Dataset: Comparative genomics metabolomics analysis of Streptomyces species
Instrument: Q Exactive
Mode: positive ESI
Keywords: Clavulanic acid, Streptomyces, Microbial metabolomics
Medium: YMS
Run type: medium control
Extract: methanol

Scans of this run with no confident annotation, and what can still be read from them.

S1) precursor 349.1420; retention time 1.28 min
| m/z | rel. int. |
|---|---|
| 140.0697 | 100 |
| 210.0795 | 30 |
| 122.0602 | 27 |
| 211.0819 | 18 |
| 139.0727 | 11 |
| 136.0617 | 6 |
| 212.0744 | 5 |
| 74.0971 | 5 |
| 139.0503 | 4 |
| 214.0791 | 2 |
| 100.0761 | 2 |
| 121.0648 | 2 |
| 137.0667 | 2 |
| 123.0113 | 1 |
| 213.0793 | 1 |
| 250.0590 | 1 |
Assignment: Small ions: 136.0617 C5H6N5+, 122.0602 C7H8NO+. No confident formula. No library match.

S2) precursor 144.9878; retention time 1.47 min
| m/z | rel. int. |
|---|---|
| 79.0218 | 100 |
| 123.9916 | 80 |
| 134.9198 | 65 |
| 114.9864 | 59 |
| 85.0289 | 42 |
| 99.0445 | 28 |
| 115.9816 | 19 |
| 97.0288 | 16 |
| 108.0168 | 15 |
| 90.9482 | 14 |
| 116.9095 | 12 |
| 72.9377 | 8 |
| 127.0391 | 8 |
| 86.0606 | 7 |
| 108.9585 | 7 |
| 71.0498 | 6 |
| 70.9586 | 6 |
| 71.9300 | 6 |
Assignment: No confident formula. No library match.

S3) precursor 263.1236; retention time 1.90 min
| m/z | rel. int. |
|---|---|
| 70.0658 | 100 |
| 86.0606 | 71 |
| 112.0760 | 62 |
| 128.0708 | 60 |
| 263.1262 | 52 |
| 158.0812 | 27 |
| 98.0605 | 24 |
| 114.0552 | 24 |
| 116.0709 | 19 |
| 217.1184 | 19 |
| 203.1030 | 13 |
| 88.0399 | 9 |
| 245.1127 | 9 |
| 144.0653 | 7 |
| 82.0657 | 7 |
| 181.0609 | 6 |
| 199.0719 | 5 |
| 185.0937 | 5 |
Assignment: Losses from the precursor: CH2O2 to 217.1184, C2H4O2 to 203.1030. Small ions: 158.0812 C7H12NO3+, 144.0653 C6H10NO3+, 128.0708 C6H10NO2+, 116.0709 C5H10NO2+, 114.0552 C5H8NO2+, 112.0760 C6H10NO+, 98.0605 C5H8NO+, 88.0399 C3H6NO2+, 86.0606 C4H8NO+, 82.0657 C5H8N+. No confident formula. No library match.

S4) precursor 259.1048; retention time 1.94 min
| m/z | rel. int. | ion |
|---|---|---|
| 128.0456 | 100 | C4H6N3O2+ loss of C5H9NO3 |
| 127.0616 | 79 | C4H7N4O+ loss of C5H8O4 |
| 110.0352 | 48 | C4H4N3O+ loss of C5H11NO4 |
| 259.1013 | 11 | C9H15N4O5+ (precursor) |
| 180.9843 | 5 |  |
| 97.0289 | 4 | C5H5O2+ loss of C4H10N4O3 |
| 170.9622 | 4 |  |
| 152.9514 | 4 |  |
| 84.9603 | 3 |  |
| 152.0456 | 3 |  |
| 224.0666 | 3 |  |
| 133.0497 | 3 |  |
| 85.0289 | 3 |  |
| 86.0971 | 3 |  |
| 242.0777 | 2 |  |
| 206.0564 | 2 |  |
| 198.9563 | 2 |  |
| 116.0708 | 2 |  |
Assignment: [M+H]+ of C9H14N4O5; probably Acadesine, NC(=O)c1ncn(C2OC(CO)C(O)C2O)c1N or a near isomer. Class: Purine nucleosides. Confidence 0.74.
Possible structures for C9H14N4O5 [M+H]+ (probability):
- Acadesine, NC(=O)c1ncn(C2OC(CO)C(O)C2O)c1N, p=0.48
- not listed, p=0.52

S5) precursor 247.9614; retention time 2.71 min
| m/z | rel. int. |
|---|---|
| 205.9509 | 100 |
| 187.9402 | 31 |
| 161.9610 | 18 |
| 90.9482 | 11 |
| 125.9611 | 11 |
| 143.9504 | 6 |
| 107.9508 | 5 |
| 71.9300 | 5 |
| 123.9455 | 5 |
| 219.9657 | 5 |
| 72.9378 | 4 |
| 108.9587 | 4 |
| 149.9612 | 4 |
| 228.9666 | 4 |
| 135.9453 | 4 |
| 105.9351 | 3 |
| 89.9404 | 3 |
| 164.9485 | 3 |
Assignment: Likely inorganic or metal-containing ion. Confidence 0.80.

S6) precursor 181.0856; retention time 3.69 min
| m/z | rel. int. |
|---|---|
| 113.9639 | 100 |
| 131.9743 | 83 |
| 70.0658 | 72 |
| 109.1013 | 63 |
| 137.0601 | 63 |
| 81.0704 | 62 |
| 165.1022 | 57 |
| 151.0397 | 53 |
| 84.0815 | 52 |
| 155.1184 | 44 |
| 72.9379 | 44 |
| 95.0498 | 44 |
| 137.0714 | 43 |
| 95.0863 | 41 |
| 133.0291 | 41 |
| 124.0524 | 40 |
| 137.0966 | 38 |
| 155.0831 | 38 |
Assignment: Losses from the precursor: CO2 to 137.0966, C3H2O3 to 95.0863. Small ions: 137.0966 C9H13O+, 137.0714 C7H9N2O+, 137.0601 C8H9O2+, 109.1013 C8H13+, 95.0498 C6H7O+, 81.0704 C6H9+. No confident formula. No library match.

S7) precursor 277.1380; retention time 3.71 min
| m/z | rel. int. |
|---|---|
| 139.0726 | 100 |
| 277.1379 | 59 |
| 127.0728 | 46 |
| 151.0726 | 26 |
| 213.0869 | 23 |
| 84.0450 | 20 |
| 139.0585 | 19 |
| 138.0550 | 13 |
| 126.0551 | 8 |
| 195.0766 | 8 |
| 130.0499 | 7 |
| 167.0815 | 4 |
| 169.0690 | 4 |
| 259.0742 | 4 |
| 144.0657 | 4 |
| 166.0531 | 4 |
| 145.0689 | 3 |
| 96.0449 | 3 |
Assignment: Possibly a dimer of the ion at 139.0726. Small ions: 130.0499 C5H8NO3+, 126.0551 C6H8NO2+, 84.0450 C4H6NO+. No confident formula. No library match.

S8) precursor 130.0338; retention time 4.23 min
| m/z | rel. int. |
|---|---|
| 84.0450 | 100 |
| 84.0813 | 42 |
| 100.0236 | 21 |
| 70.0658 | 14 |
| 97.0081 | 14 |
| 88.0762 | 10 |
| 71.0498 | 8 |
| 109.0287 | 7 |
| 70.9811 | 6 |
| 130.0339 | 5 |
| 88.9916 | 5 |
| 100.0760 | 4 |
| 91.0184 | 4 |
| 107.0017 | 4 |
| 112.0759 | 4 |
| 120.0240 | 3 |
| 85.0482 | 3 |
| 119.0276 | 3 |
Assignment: Losses from the precursor: CH2O to 100.0236. Small ions: 84.0450 C4H6NO+. No confident formula. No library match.

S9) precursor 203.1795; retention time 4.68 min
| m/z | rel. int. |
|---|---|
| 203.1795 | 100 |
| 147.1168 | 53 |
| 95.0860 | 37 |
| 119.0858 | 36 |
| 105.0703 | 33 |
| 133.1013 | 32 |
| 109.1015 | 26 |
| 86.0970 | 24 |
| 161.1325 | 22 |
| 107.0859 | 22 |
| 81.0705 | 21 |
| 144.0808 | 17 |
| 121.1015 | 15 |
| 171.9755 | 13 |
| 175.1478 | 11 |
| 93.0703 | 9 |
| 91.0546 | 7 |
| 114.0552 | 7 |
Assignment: Losses from the precursor: C2H4 to 175.1478, C3H6 to 161.1325, C4H8 to 147.1168. Small ions: 161.1325 C12H17+, 147.1168 C11H15+, 133.1013 C10H13+, 121.1015 C9H13+, 119.0858 C9H11+, 109.1015 C8H13+, 107.0859 C8H11+, 105.0703 C8H9+, 95.0860 C7H11+, 93.0703 C7H9+, 91.0546 C7H7+, 81.0705 C6H9+. No confident formula. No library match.

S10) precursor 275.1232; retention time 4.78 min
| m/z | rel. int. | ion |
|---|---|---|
| 70.0658 | 100 | C4H8N+ |
| 114.0552 | 90 | C5H8NO2+ loss of C6H11NO4 |
| 146.0811 | 28 | C6H12NO3+ loss of C5H7NO3 |
| 142.0863 | 20 | C7H12NO2+ loss of C4H7NO4 |
| 105.0661 | 19 | C3H9N2O2+ loss of C8H10O4 |
| 72.0450 | 16 | C3H6NO+ |
| 233.1129 | 12 | C9H17N2O5+ loss of C2H2O |
| 218.1134 | 10 |  |
| 141.0657 | 10 | C6H9N2O2+ loss of C5H10O4 |
| 82.0657 | 10 | C5H8N+ loss of C6H11NO6 |
| 162.0862 | 10 |  |
| 200.1028 | 10 |  |
| 88.0398 | 8 | C3H6NO2+ loss of C8H13NO4 |
| 244.0925 | 8 |  |
| 86.0605 | 8 | C4H8NO+ loss of C7H11NO5 |
| 86.0969 | 7 | C5H12N+ loss of C6H7NO6 |
| 142.0500 | 7 | C6H8NO3+ loss of C5H11NO3 |
| 98.0604 | 6 | C5H8NO+ loss of C6H11NO5 |
Assignment: Likely formula C11H18N2O6 ([M+H]+, ion C11H19N2O6+). Class: Carboxylic acids and derivatives. Confidence 0.76.

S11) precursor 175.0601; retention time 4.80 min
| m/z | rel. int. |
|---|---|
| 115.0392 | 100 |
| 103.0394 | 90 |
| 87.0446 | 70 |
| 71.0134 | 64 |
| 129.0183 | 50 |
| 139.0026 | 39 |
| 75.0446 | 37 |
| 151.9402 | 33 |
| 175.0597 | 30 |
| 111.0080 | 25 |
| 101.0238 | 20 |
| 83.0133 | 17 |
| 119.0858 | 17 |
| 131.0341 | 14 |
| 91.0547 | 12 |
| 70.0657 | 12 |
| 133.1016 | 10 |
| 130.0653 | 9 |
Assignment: Losses from the precursor: C2H6O to 129.0183, C2H4O2 to 115.0392. Small ions: 131.0341 C5H7O4+, 129.0183 C5H5O4+, 115.0392 C5H7O3+, 103.0394 C4H7O3+, 101.0238 C4H5O3+, 87.0446 C4H7O2+, 83.0133 C4H3O2+, 75.0446 C3H7O2+, 70.0657 C4H8N+. No confident formula. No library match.

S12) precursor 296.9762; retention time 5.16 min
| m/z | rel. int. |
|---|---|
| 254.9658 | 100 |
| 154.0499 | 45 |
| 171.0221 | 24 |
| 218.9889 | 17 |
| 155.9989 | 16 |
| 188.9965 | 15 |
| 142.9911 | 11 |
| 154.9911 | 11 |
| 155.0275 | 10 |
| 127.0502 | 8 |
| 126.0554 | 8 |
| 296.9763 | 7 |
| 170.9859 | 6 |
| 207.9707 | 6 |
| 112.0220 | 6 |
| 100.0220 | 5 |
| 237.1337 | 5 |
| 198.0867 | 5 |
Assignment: Losses from the precursor: C2H2O to 254.9658. Ranked ion formulas (unconfirmed): C8H10ClN2O4S2+ (94% of fragment height). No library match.

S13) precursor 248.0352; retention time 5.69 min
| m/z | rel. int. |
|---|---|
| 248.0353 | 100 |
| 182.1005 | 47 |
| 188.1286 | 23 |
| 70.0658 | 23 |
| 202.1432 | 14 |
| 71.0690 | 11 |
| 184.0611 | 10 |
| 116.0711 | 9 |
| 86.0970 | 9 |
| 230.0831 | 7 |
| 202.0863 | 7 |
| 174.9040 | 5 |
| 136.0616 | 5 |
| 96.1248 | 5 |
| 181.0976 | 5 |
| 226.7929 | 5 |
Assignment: Ion formula probably C7H15KNO4S+. This ion alone may not settle the call.

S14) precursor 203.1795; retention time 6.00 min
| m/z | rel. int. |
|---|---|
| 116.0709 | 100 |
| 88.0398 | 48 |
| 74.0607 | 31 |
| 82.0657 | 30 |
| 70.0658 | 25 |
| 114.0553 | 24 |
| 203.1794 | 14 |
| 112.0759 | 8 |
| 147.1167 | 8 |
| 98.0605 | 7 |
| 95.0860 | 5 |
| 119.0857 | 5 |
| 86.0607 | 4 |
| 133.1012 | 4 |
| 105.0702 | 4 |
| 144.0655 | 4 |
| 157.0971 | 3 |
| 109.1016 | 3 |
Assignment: Small ions: 147.1167 C11H15+, 95.0860 C7H11+. No confident formula. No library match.

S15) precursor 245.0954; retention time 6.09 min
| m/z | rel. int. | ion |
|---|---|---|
| 70.0658 | 100 | C4H8N+ loss of C6H9NO3S |
| 112.0759 | 30 | C6H10NO+ loss of C4H7NO2S |
| 181.0970 | 23 | C9H13N2O2+ loss of CH4OS |
| 116.0708 | 19 | C5H10NO2+ loss of C5H7NOS |
| 114.0552 | 13 | C5H8NO2+ loss of C5H9NOS |
| 203.1025 | 9 |  |
| 88.0398 | 7 | C3H6NO2+ loss of C7H11NOS |
| 82.0657 | 6 | C5H8N+ loss of C5H9NO3S |
| 86.0605 | 4 | C4H8NO+ loss of C6H9NO2S |
| 74.0607 | 4 | C3H8NO+ loss of C7H9NO2S |
| 125.0710 | 4 |  |
| 96.0448 | 3 |  |
| 128.0707 | 3 |  |
| 156.0654 | 2 |  |
| 98.0604 | 2 |  |
| 185.0920 | 2 |  |
| 120.0809 | 1 |  |
| 144.0654 | 1 |  |
Assignment: Ion formula probably C10H17N2O3S+. Class: Carboxylic acids and derivatives. Confidence 0.76.
Possible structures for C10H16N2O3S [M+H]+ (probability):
- Cyclo(L-Pro-OMet), C[S+]([O-])CCC1NC(=O)C2CCCN2C1=O, p=0.11
- not listed, p=0.89

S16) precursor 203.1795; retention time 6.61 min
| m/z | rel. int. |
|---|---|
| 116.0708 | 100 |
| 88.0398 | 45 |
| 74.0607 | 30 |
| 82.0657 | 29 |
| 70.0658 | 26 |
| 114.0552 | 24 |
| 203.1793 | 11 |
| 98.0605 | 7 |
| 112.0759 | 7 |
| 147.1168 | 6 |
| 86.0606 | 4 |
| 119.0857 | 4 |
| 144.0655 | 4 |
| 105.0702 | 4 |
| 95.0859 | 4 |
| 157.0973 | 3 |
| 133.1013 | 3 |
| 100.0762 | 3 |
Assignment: Small ions: 147.1168 C11H15+. No confident formula. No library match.

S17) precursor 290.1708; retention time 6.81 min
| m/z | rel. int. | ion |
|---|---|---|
| 70.0658 | 100 | C4H8N+ |
| 112.0760 | 64 | C6H10NO+ loss of C6H14N2O4 |
| 116.0708 | 34 | C5H10NO2+ loss of C7H14N2O3 |
| 203.1026 | 32 | C8H15N2O4+ loss of C4H9NO |
| 138.0550 | 29 | C7H8NO2+ loss of C5H16N2O3 |
| 74.0607 | 23 | C3H8NO+ |
| 86.0969 | 18 | C5H12N+ |
| 88.0398 | 18 | C3H6NO2+ |
| 245.1134 | 17 | C10H17N2O5+ loss of C2H7N |
| 114.0555 | 16 | C5H8NO2+ loss of C7H16N2O3 |
| 86.0606 | 11 | C4H8NO+ |
| 227.1027 | 10 | C10H15N2O4+ loss of C2H9NO |
| 132.1020 | 10 | C6H14NO2+ loss of C6H10N2O3 |
| 159.0763 | 10 | C6H11N2O3+ loss of C6H13NO2 |
| 131.0816 | 10 | C5H11N2O2+ loss of C7H13NO3 |
| 189.1231 | 10 | C8H17N2O3+ loss of C4H7NO2 |
| 82.0656 | 9 | C5H8N+ |
| 128.0708 | 9 | C6H10NO2+ loss of C6H14N2O3 |
Assignment: Ion formula probably C12H24N3O5+. Confidence 0.71.

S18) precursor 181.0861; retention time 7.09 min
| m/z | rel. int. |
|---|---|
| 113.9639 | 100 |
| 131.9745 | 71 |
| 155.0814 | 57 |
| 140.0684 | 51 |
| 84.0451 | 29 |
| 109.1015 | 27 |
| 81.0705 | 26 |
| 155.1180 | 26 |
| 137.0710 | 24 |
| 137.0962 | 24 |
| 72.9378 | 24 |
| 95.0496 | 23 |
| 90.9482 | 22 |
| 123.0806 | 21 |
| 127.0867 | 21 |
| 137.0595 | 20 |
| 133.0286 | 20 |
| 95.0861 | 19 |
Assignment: Losses from the precursor: CO2 to 137.0962, C3H2O3 to 95.0861. Small ions: 137.0962 C9H13O+, 137.0710 C7H9N2O+, 127.0867 C6H11N2O+, 123.0806 C8H11O+, 109.1015 C8H13+, 95.0861 C7H11+, 95.0496 C6H7O+, 81.0705 C6H9+. No confident formula. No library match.

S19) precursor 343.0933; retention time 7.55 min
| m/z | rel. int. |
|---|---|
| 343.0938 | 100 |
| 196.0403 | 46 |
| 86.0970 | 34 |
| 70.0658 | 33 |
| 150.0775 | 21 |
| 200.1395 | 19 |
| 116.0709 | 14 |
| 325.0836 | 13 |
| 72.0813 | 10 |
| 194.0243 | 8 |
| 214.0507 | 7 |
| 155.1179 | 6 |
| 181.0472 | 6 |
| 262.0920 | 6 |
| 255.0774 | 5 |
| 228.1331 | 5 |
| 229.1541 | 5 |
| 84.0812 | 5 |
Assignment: Losses from the precursor: H2O to 325.0836, C5H7NO3 to 214.0507. Small ions: 150.0775 C6H8N5+, 116.0709 C5H10NO2+, 86.0970 C5H12N+, 84.0812 C5H10N+, 72.0813 C4H10N+. No confident formula. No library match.

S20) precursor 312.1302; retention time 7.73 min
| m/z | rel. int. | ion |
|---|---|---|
| 169.0761 | 100 | C11H9N2+ loss of CH9N3O5 |
| 167.0756 | 26 |  |
| 166.0725 | 25 | C6H8N5O+ loss of C6H10O4 |
| 86.0970 | 12 | C5H12N+ |
| 142.0864 | 8 | C7H12NO2+ loss of C5H6N4O3 |
| 70.0659 | 8 | C4H8N+ |
| 84.0813 | 7 | C5H10N+ |
| 110.0716 | 6 | C5H8N3+ |
| 241.0470 | 5 |  |
| 97.0289 | 5 | C5H5O2+ |
| 71.0497 | 4 | C4H7O+ |
| 167.0563 | 4 | C6H7N4O2+ loss of C6H11NO3 |
| 72.0816 | 4 | C4H10N+ |
| 153.0411 | 4 | C5H5N4O2+ loss of C7H13NO3 |
| 81.0705 | 3 |  |
| 129.0550 | 3 |  |
| 116.0708 | 3 |  |
| 202.1074 | 3 |  |
Assignment: Ion formula probably C12H18N5O5+. Confidence 0.63.

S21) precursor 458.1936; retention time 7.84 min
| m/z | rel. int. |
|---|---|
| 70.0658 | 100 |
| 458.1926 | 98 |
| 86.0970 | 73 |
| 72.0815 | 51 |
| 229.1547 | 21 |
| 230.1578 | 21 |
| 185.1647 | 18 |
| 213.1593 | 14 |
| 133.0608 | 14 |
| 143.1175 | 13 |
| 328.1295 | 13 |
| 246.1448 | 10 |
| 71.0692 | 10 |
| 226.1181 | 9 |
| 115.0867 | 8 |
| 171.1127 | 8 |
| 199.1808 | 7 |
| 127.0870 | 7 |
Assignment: Small ions: 171.1127 C8H15N2O2+, 127.0870 C6H11N2O+, 115.0867 C5H11N2O+, 86.0970 C5H12N+. No confident formula. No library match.

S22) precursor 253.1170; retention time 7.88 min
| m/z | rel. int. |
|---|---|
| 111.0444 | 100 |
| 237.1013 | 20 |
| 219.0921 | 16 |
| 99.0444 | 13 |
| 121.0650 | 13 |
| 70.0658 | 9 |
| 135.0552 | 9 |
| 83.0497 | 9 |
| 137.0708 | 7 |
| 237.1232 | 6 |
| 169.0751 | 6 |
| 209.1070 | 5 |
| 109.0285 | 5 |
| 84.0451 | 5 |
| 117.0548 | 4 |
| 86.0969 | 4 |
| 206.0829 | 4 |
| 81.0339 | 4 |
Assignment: Small ions: 137.0708 C7H9N2O+, 121.0650 C8H9O+, 111.0444 C6H7O2+, 109.0285 C6H5O2+, 99.0444 C5H7O2+, 83.0497 C5H7O+. No confident formula. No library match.

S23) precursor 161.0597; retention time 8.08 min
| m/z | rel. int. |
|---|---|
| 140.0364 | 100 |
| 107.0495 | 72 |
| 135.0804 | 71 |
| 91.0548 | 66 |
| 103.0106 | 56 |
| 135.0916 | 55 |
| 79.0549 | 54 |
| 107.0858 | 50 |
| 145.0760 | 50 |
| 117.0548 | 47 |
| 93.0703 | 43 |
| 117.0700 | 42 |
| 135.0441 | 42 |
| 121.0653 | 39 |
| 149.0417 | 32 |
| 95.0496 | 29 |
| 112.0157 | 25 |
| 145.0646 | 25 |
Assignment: Ion formula probably C10H9O2+. Much of the strong signal is not assigned to this ion.

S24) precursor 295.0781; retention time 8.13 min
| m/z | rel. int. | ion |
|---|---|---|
| 103.0395 | 100 | C4H7O3+ loss of C6H12N2OS2 |
| 70.0659 | 94 | C4H8N+ |
| 279.1121 | 84 |  |
| 86.0970 | 75 | C5H12N+ |
| 121.0653 | 67 | C8H9O+ loss of C2H10N2O3S2 |
| 89.0601 | 64 | C4H9O2+ |
| 251.1183 | 59 |  |
| 120.0812 | 55 | C8H10N+ loss of C2H9NO4S2 |
| 84.0814 | 55 | C5H10N+ |
| 81.0703 | 48 | C6H9+ |
| 175.0867 | 43 | C10H11N2O+ loss of H8O3S2 |
| 123.1171 | 43 | C9H15+ loss of CH4N2O4S2 |
| 152.0704 | 42 | C8H10NO2+ loss of C2H9NO2S2 |
| 87.0446 | 42 | C4H7O2+ |
| 269.1288 | 33 |  |
| 123.0556 | 33 | C6H7N2O+ loss of C4H12O3S2 |
| 91.0547 | 33 | C7H7+ |
| 72.0814 | 32 | C4H10N+ |
Assignment: Ion formula probably C10H19N2O4S2+. This spectrum alone may not be enough to confirm it. Confidence 0.62.
Possible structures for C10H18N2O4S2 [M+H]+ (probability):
- CCC(C)C1=NC(C(=O)NCCS(=O)(=O)O)CS1, p=0.26
- not listed, p=0.74

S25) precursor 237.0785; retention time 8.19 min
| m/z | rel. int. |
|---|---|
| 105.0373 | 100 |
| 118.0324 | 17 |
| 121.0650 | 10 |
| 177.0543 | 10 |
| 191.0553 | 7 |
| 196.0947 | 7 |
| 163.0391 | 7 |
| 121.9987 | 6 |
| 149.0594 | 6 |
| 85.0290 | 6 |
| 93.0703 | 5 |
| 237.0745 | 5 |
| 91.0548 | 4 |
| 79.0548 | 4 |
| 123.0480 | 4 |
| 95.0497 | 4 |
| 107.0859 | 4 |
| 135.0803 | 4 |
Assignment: Losses from the precursor: C5H8O4 to 105.0373. Small ions: 121.0650 C8H9O+, 93.0703 C7H9+, 85.0290 C4H5O2+. Ranked ion formulas (unconfirmed): C9H17O5S+ (57% of fragment height). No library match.
